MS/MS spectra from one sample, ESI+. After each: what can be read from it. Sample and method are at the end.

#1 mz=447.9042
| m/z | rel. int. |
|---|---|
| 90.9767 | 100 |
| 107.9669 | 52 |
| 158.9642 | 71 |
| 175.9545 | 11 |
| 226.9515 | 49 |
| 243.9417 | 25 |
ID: Reads as inorganic or metal-containing ion. (p = 0.80). Eluted at 5.7 min.

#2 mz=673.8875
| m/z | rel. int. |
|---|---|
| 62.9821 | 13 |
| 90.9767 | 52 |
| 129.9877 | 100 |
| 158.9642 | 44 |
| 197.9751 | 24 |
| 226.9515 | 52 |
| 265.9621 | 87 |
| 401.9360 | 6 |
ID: Reads as inorganic or metal-containing ion. (p = 0.80). Eluted at 5.7 min.

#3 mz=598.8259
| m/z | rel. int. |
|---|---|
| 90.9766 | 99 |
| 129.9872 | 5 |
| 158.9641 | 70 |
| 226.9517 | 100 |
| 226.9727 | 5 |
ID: Reads as inorganic or metal-containing ion. (p = 0.80). Eluted at 5.7 min.

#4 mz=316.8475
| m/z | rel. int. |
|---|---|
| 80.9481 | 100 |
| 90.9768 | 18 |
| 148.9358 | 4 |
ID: Reads as inorganic or metal-containing ion. (p = 0.80). Eluted at 5.7 min.

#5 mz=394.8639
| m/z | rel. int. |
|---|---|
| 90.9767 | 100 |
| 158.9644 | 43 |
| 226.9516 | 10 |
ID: Reads as inorganic or metal-containing ion. (p = 0.80). Eluted at 5.7 min.

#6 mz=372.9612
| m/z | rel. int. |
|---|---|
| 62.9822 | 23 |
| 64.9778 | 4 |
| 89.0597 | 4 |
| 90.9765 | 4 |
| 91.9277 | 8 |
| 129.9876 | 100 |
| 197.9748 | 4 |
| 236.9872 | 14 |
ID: Reads as inorganic or metal-containing ion. (p = 0.80). Eluted at 5.7 min.

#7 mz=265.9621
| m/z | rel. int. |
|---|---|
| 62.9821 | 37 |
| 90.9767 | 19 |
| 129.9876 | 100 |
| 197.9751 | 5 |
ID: Reads as inorganic or metal-containing ion. (p = 0.80). Eluted at 5.7 min.

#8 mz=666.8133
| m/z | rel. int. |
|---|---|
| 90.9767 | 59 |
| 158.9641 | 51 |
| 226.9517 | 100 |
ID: Reads as inorganic or metal-containing ion. (p = 0.80). Eluted at 5.7 min.

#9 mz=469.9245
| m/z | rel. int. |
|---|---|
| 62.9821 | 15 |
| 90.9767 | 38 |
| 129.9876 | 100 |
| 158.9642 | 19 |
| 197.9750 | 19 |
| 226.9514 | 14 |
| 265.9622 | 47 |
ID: Reads as inorganic or metal-containing ion. (p = 0.80). Eluted at 5.7 min.

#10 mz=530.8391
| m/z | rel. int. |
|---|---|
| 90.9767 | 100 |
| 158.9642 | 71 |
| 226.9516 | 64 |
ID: Likely salt cluster ion: C5H9O12Cl2Na7K+. (p = 0.85). Eluted at 5.7 min.

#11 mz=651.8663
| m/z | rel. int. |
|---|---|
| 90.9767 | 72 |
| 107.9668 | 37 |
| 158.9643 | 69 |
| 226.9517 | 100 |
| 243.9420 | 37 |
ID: Reads as inorganic or metal-containing ion. (p = 0.80). Eluted at 5.7 min.

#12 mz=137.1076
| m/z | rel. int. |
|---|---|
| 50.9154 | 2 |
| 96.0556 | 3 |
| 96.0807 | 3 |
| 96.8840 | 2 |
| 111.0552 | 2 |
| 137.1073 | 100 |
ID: Tentative composition C8H13N2+. Eluted at 5.8 min.

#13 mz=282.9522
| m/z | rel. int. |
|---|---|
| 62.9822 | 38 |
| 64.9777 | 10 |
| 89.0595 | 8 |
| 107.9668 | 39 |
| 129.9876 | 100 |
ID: Reads as inorganic or metal-containing ion. (p = 0.65). Eluted at 5.8 min.

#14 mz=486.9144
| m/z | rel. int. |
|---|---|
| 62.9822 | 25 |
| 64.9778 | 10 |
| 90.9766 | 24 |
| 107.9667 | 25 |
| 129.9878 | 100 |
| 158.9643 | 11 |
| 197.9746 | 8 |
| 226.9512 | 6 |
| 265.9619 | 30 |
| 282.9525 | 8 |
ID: Reads as inorganic or metal-containing ion. (p = 0.80). Eluted at 5.8 min.

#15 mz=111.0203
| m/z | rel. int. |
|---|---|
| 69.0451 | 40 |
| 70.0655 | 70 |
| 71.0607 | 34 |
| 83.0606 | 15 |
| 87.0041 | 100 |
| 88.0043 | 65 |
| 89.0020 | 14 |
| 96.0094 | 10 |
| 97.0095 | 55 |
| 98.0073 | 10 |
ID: No formula scored well. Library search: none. Eluted at 5.8 min.

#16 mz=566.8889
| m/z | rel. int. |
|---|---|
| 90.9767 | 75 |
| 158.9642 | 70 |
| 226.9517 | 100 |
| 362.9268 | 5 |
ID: Reads as inorganic or metal-containing ion. (p = 0.80). Eluted at 5.8 min.

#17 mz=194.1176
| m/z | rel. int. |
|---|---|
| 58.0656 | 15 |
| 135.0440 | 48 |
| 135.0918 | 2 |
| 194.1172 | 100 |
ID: [M]+ of C11H16NO2; best candidate, uncertain: (4-carboxyphenyl)methyl-trimethylazanium, C[N+](C)(C)Cc1ccc(C(=O)O)cc1. (p = 0.56). Eluted at 5.8 min.
Peak assignments: 194.1172 = C11H16NO2+ precursor | 135.0440 = C8H7O2+ (C3H9N lost) | 58.0656 = C3H8N+
Ranked candidates for C11H16NO2 [M]+: (4-carboxyphenyl)methyl-trimethylazanium, C[N+](C)(C)Cc1ccc(C(=O)O)cc1 (0.56) | (3-carboxyphenyl)methyl-trimethylazanium, C[N+](C)(C)Cc1cccc(C(=O)O)c1 (0.06) | none of these (0.38)

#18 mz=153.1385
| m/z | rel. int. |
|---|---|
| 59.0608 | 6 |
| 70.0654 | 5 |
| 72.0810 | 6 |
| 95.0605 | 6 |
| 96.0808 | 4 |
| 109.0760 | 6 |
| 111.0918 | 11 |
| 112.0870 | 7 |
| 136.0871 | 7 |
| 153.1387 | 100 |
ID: Tentative composition C9H17N2+. (p = 0.62). Eluted at 5.8 min.
Peak assignments: 153.1387 = C9H17N2+ precursor | 111.0918 = C6H11N2+ (C3H6 lost) | 109.0760 = C6H9N2+ (C3H8 lost) | 96.0808 = C6H10N+ (C3H7N lost) | 95.0605 = C5H7N2+ (C4H10 lost) | 72.0810 = C4H10N+ (C5H7N lost) | 70.0654 = C4H8N+ (C5H9N lost) | 59.0608 = C2H7N2+ (C7H10 lost)

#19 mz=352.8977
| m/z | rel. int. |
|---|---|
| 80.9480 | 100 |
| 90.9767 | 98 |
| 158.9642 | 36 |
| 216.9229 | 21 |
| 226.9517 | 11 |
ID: Reads as inorganic or metal-containing ion. (p = 0.80). Eluted at 5.8 min.

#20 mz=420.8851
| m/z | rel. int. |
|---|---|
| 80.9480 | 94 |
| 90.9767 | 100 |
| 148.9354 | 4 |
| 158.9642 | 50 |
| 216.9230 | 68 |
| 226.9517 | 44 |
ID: Reads as inorganic or metal-containing ion. (p = 0.80). Eluted at 5.8 min.

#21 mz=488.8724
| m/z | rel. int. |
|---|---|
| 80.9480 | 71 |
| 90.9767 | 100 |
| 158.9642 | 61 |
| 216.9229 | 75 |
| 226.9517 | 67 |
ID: Reads as inorganic or metal-containing ion. (p = 0.80). Eluted at 5.8 min.

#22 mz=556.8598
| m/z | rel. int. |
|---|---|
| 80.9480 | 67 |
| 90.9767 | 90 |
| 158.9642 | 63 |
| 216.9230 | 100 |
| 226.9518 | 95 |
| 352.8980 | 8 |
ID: Reads as inorganic or metal-containing ion. (p = 0.80). Eluted at 5.8 min.

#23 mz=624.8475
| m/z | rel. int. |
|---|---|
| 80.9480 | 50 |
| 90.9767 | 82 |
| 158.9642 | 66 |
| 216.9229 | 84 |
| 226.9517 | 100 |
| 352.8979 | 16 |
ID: Reads as inorganic or metal-containing ion. (p = 0.80). Eluted at 5.8 min.

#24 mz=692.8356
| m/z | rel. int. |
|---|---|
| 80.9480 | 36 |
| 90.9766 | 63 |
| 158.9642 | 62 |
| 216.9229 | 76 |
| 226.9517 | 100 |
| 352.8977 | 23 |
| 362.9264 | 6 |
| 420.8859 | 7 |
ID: Reads as inorganic or metal-containing ion. (p = 0.80). Eluted at 5.8 min.

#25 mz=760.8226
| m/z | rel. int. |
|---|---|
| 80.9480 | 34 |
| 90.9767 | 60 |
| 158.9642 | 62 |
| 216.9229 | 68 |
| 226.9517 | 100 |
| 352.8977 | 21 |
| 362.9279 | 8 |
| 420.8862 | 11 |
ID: Likely salt cluster ion: C10H10O20ClNa12+. (p = 0.74). Eluted at 5.9 min.

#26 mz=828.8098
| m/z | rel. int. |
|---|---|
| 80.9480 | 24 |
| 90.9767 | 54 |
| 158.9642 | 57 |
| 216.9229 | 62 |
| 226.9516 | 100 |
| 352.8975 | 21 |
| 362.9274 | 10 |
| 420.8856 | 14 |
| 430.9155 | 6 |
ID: Likely salt cluster ion: C11H11O22ClNa13+. (p = 0.81). Eluted at 5.9 min.

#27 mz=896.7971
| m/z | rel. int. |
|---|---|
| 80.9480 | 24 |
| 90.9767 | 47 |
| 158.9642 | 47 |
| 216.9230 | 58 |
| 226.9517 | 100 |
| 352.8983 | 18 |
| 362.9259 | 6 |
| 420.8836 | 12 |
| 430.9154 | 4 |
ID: Likely salt cluster ion: C12H12O24ClNa14+. (p = 0.86). Eluted at 5.9 min.

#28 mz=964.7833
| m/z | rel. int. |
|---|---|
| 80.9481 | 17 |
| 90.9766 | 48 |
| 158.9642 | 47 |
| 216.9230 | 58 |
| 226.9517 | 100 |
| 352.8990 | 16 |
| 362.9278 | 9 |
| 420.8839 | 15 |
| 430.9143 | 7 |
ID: Likely salt cluster ion: C13H13O26ClNa15+. (p = 0.94). Eluted at 5.9 min.

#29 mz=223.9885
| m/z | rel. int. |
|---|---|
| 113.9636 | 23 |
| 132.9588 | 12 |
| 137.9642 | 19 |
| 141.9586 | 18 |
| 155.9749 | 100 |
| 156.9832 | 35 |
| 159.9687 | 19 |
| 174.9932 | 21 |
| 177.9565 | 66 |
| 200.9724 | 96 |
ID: Reads as inorganic or metal-containing ion. (p = 0.80). Eluted at 5.9 min.

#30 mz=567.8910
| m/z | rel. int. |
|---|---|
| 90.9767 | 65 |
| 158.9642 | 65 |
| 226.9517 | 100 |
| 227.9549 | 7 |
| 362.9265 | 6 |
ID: Reads as inorganic or metal-containing ion. (p = 0.80). Eluted at 5.9 min.

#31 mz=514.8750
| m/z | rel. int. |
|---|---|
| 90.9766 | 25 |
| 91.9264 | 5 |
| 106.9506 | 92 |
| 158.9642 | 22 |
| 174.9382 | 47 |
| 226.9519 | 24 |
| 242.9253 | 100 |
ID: Reads as inorganic or metal-containing ion. (p = 0.80). Eluted at 5.9 min.

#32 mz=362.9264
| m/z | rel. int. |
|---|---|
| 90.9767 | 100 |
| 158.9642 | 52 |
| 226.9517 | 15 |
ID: Likely salt cluster ion: C5H5O10Na6+. (p = 0.94). Eluted at 5.9 min.

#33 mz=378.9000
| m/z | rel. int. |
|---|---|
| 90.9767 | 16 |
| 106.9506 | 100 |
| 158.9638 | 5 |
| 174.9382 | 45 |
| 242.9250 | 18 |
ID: Reads as inorganic or metal-containing ion. (p = 0.80). Eluted at 5.9 min.

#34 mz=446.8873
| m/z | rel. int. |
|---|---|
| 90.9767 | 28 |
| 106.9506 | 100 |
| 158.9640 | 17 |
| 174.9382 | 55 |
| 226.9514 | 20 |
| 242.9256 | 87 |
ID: Reads as inorganic or metal-containing ion. (p = 0.80). Eluted at 5.9 min.

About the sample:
Instrument: Q Exactive
Study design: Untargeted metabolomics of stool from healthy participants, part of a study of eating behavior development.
Method: C18 RP-UHPLC, Q Exactive, positive mode
Run type: blank
Project: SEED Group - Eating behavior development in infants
Keywords: Metabolomics
